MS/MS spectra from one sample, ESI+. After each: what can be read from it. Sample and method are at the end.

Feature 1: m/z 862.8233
(547.4659 7) / (549.4849 4) (C35H65O4+) / (563.5009 92) (C36H67O4+) / (565.5520 10) (C37H73O3+) / (575.5016 21) / (577.5148 32)
(589.5474 59) / (591.5641 100) / (603.5278 20) / (845.7800 14)
Identity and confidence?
Tentative composition C55H108NO5+. (p = 0.53). It comes off at 664 s.

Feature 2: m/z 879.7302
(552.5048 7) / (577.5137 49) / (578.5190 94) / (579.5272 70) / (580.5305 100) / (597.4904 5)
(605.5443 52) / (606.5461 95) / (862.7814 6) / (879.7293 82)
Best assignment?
Tentative composition C55H100NaO6+. This ion alone may not settle the call. It comes off at 674 s.

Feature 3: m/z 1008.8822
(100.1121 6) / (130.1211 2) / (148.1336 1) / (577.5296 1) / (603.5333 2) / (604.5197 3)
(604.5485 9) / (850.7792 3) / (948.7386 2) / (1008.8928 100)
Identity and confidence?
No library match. Formula: undetermined. Low-mass fragments fit 148.1336 C7H18NO2+, 100.1121 C6H14N+. It comes off at 637 s.

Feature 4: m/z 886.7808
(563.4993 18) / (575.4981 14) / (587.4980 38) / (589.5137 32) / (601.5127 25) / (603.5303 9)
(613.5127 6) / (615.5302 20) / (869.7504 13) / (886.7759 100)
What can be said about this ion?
Tentative composition C56H102NO6+. The selected precursor is its M+2 isotope peak. It comes off at 623 s.

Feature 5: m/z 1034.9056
(603.5325 4) (C39H71O4+) / (629.5485 5) (C41H73O4+) / (655.5630 2) (C43H75O4+) / (657.5806 2) (C43H77O4+) / (683.5943 2) (C45H79O4+) / (709.6106 5) (C47H81O4+)
(735.6244 15) (C49H83O4+) / (737.6398 2) (C49H85O4+) / (1017.8748 16) / (1034.9032 100) (C67H120NO6+ precursor)
Annotation?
Ion formula C67H120NO6+; adduct and structure open. (p = 0.96). It comes off at 663 s.

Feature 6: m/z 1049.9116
(59.0629 3) / (195.0383 3) / (671.5873 2) / (855.7158 2) (C53H95N2O6+) / (964.8323 49) (C62H110NO6+ (C5H11N lost)) / (989.7853 14)
(989.8535 2) (C65H113O6+ (C2H8N2 lost)) / (991.8344 2) / (1032.9076 3) / (1049.9171 100) (C67H121N2O6+ precursor)
Best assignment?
Tentative composition C67H121N2O6+. This ion alone may not settle the call. (p = 0.77). It comes off at 665 s.

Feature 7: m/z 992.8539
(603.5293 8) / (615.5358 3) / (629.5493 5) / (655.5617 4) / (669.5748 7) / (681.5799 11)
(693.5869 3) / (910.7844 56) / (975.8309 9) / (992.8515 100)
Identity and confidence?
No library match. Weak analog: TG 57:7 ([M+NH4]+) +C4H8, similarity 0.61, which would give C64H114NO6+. Formula: undetermined. Precursor loses NH3 to 975.8309. It comes off at 649 s.

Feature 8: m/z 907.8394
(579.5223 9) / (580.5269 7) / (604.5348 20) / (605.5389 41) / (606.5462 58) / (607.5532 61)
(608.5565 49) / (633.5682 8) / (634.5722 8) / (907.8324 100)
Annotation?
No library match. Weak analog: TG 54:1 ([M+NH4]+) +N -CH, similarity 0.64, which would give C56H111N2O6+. Formula: undetermined. It comes off at 654 s.

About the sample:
Source: Homo sapiens
Sample: method: positive mode QTOF; strain: HepG2; material: cultured liver cells
Dataset: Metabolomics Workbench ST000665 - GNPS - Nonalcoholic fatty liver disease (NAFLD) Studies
